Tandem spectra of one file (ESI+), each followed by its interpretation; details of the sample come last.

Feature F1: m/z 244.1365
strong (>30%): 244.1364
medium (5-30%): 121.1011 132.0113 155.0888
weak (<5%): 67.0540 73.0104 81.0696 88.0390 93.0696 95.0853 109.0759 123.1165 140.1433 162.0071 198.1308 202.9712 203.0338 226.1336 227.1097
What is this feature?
Ion C12H22NO2S+, likely [M+H]+ of C12H21NO2S; structure open. Class: Carboxylic acids and derivatives. Collision energy 10.
Fragment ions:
67.0540: C5H7+ (C7H15NO2S lost)
73.0104: C3H5S+ (C9H17NO2 lost)
81.0696: C6H9+ (C6H13NO2S lost)
88.0390: C3H6NO2+ (C9H16S lost)
93.0696: C7H9+ (C5H13NO2S lost)
95.0853: C7H11+ (C5H11NO2S lost)
121.1011: C9H13+ (C3H9NO2S lost)
123.1165: C9H15+ (C3H7NO2S lost)
132.0113: C4H6NO2S+ (C8H16 lost)
140.1433: C9H18N+ (C3H4O2S lost)
155.0888: C9H15S+ (C3H7NO2 lost)
198.1308: C11H20NS+ (CH2O2 lost)
227.1097: C12H19O2S+ (NH3 lost)
244.1364: C12H22NO2S+ (precursor)
Possible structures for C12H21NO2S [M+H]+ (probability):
CCCCCC=CCC1NC(C(=O)O)CS1 (in silico) 0.20
something else 0.80

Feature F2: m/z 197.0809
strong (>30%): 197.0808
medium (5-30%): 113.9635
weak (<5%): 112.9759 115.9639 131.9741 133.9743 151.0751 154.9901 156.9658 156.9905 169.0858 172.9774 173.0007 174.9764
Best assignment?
Tentative composition C10H13O4+. Collision energy 10.

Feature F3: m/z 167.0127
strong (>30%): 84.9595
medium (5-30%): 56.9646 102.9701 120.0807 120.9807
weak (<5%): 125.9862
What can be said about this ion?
Reads as inorganic or metal-containing ion. Collision energy 30.

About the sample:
Study organism: Homo sapiens
Title: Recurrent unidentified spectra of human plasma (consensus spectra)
